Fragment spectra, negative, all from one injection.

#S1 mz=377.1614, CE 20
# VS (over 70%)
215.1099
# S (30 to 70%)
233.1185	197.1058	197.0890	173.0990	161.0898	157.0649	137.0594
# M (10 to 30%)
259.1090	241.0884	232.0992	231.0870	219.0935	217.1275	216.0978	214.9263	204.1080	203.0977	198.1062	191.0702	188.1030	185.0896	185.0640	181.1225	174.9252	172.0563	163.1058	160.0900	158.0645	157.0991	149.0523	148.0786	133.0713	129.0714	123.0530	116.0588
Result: Ion formula C20H25O7-; adduct and structure open. A better scan would help confirm this. Some main peaks are unassigned, so the spectrum may be mixed. tR 23 s.

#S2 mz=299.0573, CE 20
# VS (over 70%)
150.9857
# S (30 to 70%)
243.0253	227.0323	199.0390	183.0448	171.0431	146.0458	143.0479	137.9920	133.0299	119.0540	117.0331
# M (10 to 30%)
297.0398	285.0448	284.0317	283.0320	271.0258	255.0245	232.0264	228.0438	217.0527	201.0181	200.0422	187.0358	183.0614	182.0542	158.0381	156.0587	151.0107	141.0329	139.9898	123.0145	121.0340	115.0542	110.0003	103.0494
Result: Ion formula probably C16H11O6-. Some main peaks are unassigned, so the spectrum may be mixed. tR 20 s.

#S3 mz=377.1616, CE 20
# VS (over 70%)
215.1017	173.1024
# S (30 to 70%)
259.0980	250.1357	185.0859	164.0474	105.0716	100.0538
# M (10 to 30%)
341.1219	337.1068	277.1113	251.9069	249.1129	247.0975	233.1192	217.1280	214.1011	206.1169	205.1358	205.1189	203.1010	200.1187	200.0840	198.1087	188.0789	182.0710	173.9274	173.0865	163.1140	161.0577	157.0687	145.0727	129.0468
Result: Ion formula probably C20H25O7-. Some main peaks are unassigned, so the spectrum may be mixed. tR 19 s.

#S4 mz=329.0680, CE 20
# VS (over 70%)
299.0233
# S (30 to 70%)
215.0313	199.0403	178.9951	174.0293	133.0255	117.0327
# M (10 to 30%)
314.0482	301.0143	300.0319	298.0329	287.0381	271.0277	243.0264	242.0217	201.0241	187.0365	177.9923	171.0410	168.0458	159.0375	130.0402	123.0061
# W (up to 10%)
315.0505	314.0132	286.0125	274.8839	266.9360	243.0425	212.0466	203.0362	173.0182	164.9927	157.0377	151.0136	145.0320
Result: Likely formula C17H14O7 ([M-H]-, ion C17H13O7-). Some main peaks are unassigned, so the spectrum may be mixed. tR 21 s.

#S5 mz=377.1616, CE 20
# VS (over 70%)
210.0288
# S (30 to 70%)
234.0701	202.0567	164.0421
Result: Ion formula probably C20H25O7-. A better scan would help confirm this. Some main peaks are unassigned, so the spectrum may be mixed. tR 20 s.

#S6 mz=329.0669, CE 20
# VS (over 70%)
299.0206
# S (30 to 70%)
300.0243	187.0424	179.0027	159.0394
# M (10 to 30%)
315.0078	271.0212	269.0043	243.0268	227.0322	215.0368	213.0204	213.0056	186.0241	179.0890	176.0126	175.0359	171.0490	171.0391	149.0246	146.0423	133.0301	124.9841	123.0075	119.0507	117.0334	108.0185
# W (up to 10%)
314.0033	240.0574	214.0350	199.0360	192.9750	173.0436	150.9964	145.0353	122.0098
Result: Likely formula C17H14O7 ([M-H]-, ion C17H13O7-). Some main peaks are unassigned, so the spectrum may be mixed. tR 18 s.

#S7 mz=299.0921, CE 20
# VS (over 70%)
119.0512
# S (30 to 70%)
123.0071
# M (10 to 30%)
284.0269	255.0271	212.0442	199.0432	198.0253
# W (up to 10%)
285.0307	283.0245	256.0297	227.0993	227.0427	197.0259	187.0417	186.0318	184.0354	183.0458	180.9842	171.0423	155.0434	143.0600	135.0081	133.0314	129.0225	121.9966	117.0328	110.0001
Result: Likely formula C17H16O5 ([M-H]-, ion C17H15O5-). tR 24 s.
Assigned peaks: 119.0512 C8H7O-; 183.0458 C12H7O2-

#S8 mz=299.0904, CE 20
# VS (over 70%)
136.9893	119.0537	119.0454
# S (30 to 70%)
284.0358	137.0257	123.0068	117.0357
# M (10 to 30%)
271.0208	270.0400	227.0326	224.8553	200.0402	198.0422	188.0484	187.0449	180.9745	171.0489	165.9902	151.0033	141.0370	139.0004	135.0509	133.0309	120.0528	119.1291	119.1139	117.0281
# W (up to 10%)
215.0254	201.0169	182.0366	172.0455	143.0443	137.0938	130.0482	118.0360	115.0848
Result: Ion formula probably C17H15O5-. A better scan would help confirm this. Some main peaks are unassigned, so the spectrum may be mixed. tR 23 s.

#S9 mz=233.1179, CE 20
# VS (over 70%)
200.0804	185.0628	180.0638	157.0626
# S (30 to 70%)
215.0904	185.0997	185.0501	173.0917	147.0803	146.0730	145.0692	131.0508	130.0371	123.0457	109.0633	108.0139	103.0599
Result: Ion formula probably C14H17O3-. Some main peaks are unassigned, so the spectrum may be mixed. tR 23 s.

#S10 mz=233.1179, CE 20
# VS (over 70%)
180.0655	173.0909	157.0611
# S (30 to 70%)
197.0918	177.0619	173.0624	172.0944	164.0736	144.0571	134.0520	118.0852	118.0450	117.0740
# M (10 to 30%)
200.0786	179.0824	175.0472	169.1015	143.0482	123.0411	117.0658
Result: Ion formula probably C14H17O3-. Some main peaks are unassigned, so the spectrum may be mixed. tR 22 s.

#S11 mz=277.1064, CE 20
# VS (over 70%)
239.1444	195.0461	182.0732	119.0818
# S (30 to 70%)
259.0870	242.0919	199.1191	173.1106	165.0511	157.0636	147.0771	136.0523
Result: Ion formula C15H17O5-; adduct and structure open. A better scan would help confirm this. Some main peaks are unassigned, so the spectrum may be mixed. tR 23 s.

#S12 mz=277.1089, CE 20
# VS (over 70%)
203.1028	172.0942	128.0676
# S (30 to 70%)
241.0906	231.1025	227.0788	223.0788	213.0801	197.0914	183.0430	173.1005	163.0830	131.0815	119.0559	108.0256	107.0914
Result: Ion formula probably C15H17O5-. Some main peaks are unassigned, so the spectrum may be mixed. tR 21 s.

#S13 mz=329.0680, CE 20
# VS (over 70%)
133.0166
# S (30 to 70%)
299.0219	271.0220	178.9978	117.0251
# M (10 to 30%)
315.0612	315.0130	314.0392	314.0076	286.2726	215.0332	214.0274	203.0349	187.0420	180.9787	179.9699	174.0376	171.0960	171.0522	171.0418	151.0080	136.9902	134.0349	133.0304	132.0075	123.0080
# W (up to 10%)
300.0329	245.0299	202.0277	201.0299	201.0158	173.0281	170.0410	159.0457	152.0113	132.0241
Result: Likely formula C17H14O7 ([M-H]-, ion C17H13O7-). Some main peaks are unassigned, so the spectrum may be mixed. tR 20 s.

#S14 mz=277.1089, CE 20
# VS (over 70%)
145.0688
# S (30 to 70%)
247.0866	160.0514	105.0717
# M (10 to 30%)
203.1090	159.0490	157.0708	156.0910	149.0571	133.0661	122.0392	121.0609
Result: Ion formula probably C15H17O5-. Some main peaks are unassigned, so the spectrum may be mixed. tR 19 s.

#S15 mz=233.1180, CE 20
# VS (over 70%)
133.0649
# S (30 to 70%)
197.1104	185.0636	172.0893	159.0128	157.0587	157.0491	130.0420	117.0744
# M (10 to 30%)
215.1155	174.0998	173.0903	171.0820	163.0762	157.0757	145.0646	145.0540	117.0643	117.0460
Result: Ion formula probably C14H17O3-. Some main peaks are unassigned, so the spectrum may be mixed. tR 19 s.

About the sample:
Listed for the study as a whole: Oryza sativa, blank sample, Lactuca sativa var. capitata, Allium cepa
MS platform: Waters Xevo G2 Q-Tof
Sample metadata: organism: Helianthus annuus; growth med: soil (promix and vermiculite); cultivar: Fresh orange
Title: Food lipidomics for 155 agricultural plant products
